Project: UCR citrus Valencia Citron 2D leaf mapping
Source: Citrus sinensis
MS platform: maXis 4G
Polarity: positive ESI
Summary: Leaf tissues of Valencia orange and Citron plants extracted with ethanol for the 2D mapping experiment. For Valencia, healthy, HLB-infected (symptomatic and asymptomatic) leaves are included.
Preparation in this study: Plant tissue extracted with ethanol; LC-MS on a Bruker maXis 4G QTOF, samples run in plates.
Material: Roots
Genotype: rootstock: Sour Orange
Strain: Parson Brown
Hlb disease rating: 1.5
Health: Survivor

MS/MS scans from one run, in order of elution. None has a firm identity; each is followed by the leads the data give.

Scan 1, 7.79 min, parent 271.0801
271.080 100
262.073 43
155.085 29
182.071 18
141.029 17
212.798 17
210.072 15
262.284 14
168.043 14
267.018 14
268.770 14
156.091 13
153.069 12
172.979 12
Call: By mass alone: 155.085 C12H11+.

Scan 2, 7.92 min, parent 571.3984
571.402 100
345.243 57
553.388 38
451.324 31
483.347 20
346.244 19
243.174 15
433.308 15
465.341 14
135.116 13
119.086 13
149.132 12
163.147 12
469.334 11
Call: Tentative composition C35H55O6+.
Peak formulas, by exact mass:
  571.402 = C35H55O6+ (precursor)
  553.388 = C35H53O5+ loss of H2O
  483.347 = C31H47O4+ loss of C4H8O2
  469.334 = C30H45O4+ loss of C5H10O2
  451.324 = C30H43O3+ loss of C5H12O3
  345.243 = C22H33O3+
  243.174 = C17H23O+
  163.147 = C12H19+
  149.132 = C11H17+
  135.116 = C10H15+
  119.086 = C9H11+

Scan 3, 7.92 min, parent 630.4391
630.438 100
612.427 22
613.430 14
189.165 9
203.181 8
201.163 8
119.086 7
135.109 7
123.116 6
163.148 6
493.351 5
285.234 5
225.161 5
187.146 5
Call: Tentative composition C37H60NO7+. Another ion of the same compound would help confirm this.
Peak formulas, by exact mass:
  630.438 = C37H60NO7+ (precursor)
  612.427 = C37H58NO6+ loss of H2O
  493.351 = C29H49O6+ loss of C8H11NO
  201.163 = C15H21+
  189.165 = C14H21+
  187.146 = C14H19+
  163.148 = C12H19+
  123.116 = C9H15+
  119.086 = C9H11+

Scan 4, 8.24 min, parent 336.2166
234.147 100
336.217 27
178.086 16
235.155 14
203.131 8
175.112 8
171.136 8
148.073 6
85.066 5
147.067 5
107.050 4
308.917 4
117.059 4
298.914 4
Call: Ion C19H30NO4+, likely [M+H]+ of C19H29NO4; structure open.
Peak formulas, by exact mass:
  336.217 = C19H30NO4+ (precursor)
  234.147 = C14H20NO2+ loss of C5H10O2
  178.086 = C10H12NO2+ loss of C9H18O2
  175.112 = C12H15O+ loss of C7H15NO3
  107.050 = C7H7O+
  85.066 = C5H9O+

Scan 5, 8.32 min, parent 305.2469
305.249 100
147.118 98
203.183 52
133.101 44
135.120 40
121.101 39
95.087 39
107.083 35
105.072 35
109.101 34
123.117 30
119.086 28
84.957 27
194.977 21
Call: Composition C20H33O2+; not identified further. Some main peaks are unassigned, so the spectrum may be mixed.

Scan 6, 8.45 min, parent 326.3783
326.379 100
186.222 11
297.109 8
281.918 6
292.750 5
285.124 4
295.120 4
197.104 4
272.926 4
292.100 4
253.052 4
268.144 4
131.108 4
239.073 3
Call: Tentative composition C22H48N+.

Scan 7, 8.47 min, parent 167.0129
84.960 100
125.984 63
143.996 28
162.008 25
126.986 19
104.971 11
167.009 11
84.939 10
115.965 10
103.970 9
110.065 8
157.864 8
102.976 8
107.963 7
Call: Probably not a sample metabolite as such: manganese adduct ion, MnC6H10NO+.

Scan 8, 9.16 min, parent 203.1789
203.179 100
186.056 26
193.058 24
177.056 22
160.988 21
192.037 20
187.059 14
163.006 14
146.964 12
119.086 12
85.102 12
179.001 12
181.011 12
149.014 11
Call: Composition C15H23+; not identified further. This scan alone may not settle the call. Some main peaks are unassigned, so the spectrum may be mixed.

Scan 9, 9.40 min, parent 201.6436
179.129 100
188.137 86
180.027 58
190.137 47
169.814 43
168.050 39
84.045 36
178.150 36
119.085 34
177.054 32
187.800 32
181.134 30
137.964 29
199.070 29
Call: Unknown.

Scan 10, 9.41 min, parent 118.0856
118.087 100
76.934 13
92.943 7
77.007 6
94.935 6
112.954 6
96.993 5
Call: Tentative composition C5H12NO2+. This scan alone may not settle the call.

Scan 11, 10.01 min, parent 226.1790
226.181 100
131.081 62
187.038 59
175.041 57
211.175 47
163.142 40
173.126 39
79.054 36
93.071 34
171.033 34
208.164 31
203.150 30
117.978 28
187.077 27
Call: Composition C13H24NO2+; not identified further. This scan alone may not settle the call. Some main peaks are unassigned, so the spectrum may be mixed.

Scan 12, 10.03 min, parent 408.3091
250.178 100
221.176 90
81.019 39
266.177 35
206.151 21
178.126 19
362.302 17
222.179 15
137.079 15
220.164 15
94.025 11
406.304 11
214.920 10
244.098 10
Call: Neutral losses: CH2O2 to 362.302.

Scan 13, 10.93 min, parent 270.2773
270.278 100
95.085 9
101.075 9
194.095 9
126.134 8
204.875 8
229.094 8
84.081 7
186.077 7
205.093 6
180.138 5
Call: Tentative composition C17H36NO+. This scan alone may not settle the call.

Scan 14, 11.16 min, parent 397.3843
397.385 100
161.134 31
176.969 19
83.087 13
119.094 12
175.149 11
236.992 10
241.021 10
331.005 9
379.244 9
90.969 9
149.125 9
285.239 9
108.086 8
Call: Tentative composition C29H49+. This scan alone may not settle the call.

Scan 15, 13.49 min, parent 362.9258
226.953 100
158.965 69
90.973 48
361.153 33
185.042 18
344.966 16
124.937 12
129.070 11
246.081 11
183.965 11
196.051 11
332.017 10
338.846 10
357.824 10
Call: Likely inorganic or metal-containing ion. This scan alone may not settle the call.

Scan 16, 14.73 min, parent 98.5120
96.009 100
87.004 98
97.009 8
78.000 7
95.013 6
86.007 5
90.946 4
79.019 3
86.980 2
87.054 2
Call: Unassigned.

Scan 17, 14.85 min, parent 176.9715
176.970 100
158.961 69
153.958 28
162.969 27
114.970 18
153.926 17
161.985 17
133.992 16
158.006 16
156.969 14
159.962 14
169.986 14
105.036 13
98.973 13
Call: Tentative composition CH7O6P2+. Some main peaks are unassigned, so the spectrum may be mixed.

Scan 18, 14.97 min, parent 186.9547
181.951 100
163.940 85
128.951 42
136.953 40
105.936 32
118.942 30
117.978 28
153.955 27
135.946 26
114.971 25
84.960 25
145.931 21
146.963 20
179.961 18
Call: Likely inorganic or metal-containing ion.

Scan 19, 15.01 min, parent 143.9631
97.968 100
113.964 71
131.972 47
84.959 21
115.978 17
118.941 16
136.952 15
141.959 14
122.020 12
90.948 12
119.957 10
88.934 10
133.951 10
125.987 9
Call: Likely inorganic or metal-containing ion.

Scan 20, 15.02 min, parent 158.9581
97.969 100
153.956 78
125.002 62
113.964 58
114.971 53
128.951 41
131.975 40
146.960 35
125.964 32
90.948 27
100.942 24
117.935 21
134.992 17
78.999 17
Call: Likely inorganic or metal-containing ion. This scan alone may not settle the call.
